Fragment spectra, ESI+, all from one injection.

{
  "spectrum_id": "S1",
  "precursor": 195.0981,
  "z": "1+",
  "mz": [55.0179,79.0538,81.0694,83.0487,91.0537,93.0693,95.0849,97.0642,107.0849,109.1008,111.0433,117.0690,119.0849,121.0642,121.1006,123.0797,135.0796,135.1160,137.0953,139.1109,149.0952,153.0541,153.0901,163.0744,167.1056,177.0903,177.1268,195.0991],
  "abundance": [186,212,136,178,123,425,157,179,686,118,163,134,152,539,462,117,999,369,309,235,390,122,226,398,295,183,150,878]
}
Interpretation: Best ion formula, uncertain: C9H16NaO3+. Another ion of the same compound would help confirm this. Elutes at 404 s.

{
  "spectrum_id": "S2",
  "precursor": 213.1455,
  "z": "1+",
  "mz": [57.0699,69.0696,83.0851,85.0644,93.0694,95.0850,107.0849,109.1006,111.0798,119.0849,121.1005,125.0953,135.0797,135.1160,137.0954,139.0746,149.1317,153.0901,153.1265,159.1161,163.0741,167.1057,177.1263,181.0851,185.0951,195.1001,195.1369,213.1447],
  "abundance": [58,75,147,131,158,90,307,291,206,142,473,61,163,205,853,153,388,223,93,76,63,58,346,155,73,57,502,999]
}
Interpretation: By mass alone: 137.0954 C9H13O+, 57.0699 C4H9+. Elutes at 420 s.

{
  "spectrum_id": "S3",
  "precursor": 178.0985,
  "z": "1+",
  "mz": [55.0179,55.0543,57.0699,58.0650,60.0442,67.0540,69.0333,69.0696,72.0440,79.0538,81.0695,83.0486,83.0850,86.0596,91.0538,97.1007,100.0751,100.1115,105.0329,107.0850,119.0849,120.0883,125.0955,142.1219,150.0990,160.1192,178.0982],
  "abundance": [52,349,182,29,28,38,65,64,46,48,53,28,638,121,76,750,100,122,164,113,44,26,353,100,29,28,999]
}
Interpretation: Likely formula C8H16ClNO ([M+H]+, ion C8H17ClNO+). Elutes at 419 s.
Chance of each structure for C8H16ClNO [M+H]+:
8-chlorooctanamide, NC(=O)CCCCCCCCl: 0.34
3-chlorooctanamide, CCCCCC(Cl)CC(N)=O: 0.06
something else: 0.60

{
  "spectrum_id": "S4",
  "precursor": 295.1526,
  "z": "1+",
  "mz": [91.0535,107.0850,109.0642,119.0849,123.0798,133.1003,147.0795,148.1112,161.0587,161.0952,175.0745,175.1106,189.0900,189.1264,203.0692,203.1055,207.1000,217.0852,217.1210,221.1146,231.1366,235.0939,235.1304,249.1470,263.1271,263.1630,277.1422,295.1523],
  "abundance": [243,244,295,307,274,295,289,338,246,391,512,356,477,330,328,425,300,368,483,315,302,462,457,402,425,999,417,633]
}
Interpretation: Likely formula C16H22O5 ([M+H]+, ion C16H23O5+). Elutes at 407 s.

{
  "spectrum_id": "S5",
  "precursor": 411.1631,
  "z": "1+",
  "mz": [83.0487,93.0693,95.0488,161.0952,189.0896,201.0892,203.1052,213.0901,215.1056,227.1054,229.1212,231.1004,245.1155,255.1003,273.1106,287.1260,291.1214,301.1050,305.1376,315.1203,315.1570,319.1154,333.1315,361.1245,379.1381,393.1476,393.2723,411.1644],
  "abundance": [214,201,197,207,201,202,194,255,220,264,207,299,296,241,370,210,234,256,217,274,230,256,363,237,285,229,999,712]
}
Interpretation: Likely formula C20H26O9 ([M+H]+, ion C20H27O9+). Elutes at 402 s.

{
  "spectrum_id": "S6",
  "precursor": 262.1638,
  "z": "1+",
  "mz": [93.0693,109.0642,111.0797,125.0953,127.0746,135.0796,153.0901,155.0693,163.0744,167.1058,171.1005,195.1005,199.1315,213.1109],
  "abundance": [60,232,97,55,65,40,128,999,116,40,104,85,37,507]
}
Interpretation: Likely formula C12H20O5 ([M+NH4]+, ion C12H24NO5+). Elutes at 404 s.

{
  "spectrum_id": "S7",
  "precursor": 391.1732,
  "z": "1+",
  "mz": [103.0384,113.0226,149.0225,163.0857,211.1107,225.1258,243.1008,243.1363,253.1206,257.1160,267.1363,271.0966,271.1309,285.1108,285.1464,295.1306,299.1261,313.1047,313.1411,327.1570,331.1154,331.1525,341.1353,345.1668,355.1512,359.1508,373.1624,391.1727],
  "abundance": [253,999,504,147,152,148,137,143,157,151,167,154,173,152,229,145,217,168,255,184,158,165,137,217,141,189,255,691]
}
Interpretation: Best ion formula, uncertain: C21H27O7+. Elutes at 410 s.
Chance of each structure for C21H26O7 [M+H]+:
Salvinorin B, COC(=O)C1CC(O)C(=O)C2C1(C)CCC1C(=O)OC(c3ccoc3)CC12C: 0.32
COC1=CC(O)C2CC3OC(=O)CC4C(C)=C(OC)C(=O)C(C2(C)C1=O)C34C: 0.14
something else: 0.54

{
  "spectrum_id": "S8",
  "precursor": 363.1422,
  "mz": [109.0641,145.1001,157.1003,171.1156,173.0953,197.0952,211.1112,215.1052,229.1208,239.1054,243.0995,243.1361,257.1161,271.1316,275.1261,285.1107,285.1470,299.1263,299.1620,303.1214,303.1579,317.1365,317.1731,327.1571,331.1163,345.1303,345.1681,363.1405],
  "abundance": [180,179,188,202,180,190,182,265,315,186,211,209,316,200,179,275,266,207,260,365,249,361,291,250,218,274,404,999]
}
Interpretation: Likely formula C19H22O7 ([M+H]+, ion C19H23O7+). Elutes at 399 s.

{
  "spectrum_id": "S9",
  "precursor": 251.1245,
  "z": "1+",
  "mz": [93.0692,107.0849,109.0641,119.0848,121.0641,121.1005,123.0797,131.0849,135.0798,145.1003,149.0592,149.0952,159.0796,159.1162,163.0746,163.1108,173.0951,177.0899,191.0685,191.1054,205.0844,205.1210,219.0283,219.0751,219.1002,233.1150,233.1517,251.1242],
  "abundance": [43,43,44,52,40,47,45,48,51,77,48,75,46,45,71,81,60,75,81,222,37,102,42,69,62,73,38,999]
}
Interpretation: Likely formula C12H20O4 ([M+Na]+, ion C12H20NaO4+). Elutes at 409 s.

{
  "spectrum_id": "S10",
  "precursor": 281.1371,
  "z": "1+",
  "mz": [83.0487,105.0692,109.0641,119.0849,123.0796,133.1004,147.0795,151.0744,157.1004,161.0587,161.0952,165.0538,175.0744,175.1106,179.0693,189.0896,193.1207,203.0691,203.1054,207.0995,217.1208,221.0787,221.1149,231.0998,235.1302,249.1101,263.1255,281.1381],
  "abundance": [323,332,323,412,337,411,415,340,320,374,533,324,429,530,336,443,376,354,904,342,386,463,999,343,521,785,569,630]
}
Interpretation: Ion formula C15H21O5+; adduct and structure open. Elutes at 402 s.

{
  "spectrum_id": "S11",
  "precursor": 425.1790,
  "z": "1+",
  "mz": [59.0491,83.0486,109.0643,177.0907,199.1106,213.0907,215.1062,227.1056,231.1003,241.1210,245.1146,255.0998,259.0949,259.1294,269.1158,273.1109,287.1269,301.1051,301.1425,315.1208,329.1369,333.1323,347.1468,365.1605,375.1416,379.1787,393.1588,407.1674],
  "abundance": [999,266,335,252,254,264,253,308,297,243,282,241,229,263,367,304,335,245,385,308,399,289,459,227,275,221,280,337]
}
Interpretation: Likely formula C21H28O9 ([M+H]+, ion C21H29O9+). Elutes at 418 s.
Chance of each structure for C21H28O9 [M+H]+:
COC(C)C1(O)CC2(OC1=O)C1OC1C13OC(C)(C)C4C(OC(=O)C41)C(OC)C23C (in silico): 0.10
COC(C)C1CC2(OC1=O)C1OC1C1(O)C3C(=O)OC(C(OC)C21C)C31OC1(C)C (in silico): 0.04
COC(C)=C1CC2(OC1=O)C1OC1C1(O)C3C(=O)OC(C(OC)C21C)C3(O)C(C)C (in silico): 0.03
something else: 0.83

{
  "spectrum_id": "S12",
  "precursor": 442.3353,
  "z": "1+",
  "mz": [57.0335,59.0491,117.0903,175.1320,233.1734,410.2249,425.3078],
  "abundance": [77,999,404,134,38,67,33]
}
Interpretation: Likely PPG (7), CC(O)COC(C)COC(C)COC(C)COC(C)COC(C)COC(C)CO (C21H44O8, [M+NH4]+). Likely class: Organooxygen compounds. Elutes at 408 s.
Chance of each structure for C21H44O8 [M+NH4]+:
PPG (7), CC(O)COC(C)COC(C)COC(C)COC(C)COC(C)COC(C)CO: 0.85
CC(O)COCC(C)OCC(C)OCC(C)OCC(C)OCC(C)OCC(C)O: 0.03
something else: 0.12

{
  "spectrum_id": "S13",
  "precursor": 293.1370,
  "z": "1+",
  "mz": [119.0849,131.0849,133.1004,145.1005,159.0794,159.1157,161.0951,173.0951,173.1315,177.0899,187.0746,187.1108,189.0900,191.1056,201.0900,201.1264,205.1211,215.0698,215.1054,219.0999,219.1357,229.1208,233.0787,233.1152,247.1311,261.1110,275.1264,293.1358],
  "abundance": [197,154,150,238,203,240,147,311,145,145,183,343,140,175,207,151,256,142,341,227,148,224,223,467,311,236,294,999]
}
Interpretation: Ion formula C16H21O5+; adduct and structure open. Elutes at 399 s.

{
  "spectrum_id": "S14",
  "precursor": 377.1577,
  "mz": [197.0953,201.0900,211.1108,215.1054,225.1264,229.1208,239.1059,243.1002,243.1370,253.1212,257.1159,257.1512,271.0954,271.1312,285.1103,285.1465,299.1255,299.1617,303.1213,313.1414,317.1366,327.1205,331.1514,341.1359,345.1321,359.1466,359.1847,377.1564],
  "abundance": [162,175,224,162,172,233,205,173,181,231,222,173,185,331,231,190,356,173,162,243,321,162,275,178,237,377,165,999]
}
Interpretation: Likely formula C20H24O7 ([M+H]+, ion C20H25O7+). Elutes at 409 s.

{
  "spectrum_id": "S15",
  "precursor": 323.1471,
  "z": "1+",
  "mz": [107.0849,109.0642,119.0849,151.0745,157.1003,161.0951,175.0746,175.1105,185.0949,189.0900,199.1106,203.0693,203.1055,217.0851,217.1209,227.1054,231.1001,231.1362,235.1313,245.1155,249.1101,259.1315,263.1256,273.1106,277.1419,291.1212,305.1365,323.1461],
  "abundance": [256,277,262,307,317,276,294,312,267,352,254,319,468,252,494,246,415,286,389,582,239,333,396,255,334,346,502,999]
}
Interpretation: Likely formula C17H22O6 ([M+H]+, ion C17H23O6+). Elutes at 412 s.

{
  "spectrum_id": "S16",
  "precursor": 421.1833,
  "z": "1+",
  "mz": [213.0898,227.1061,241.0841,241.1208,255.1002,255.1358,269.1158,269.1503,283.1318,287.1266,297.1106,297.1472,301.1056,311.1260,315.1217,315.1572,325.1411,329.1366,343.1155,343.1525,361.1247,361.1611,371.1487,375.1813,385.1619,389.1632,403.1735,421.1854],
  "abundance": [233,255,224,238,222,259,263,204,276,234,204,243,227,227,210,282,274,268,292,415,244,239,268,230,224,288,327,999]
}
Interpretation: Likely formula C22H28O8 ([M+H]+, ion C22H29O8+). This scan alone may not settle the call. Elutes at 414 s.

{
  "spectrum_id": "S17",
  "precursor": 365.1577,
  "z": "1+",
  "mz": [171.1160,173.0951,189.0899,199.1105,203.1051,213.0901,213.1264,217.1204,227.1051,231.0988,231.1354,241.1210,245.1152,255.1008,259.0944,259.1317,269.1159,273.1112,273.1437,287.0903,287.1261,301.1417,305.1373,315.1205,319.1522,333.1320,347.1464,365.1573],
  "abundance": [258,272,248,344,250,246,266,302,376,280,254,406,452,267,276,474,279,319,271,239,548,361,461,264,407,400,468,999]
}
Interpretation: Likely formula C19H24O7 ([M+H]+, ion C19H25O7+). Elutes at 406 s.

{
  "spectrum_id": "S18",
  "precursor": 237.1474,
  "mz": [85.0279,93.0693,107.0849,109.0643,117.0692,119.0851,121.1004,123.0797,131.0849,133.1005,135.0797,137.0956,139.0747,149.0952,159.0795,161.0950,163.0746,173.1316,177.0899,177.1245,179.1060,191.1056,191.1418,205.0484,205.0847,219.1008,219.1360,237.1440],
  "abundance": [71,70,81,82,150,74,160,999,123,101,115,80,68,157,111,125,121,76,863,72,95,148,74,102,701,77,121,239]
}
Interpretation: Likely formula C14H20O3 ([M+H]+, ion C14H21O3+). Elutes at 408 s.

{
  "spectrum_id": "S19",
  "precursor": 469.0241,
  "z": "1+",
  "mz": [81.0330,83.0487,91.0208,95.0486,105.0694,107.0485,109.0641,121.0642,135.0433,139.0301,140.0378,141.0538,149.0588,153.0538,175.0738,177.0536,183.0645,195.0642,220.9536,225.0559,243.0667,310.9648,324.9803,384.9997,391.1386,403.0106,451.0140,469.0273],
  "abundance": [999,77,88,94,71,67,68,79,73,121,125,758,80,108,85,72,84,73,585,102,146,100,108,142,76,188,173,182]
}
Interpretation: Candidate ion formulas, none certain: C22H14ClN2O6S+ (96% of fragment height). Losses from the precursor: H2O to 451.0140. By mass alone: 121.0642 C8H9O+, 105.0694 C8H9+, 95.0486 C6H7O+, 83.0487 C5H7O+, 81.0330 C5H5O+. Elutes at 402 s.

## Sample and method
Source given for the study: environmental samples
Material: algae extract 5% in marine DOM
Extract: PPL solid-phase extraction
Method: laboratory 16
Title: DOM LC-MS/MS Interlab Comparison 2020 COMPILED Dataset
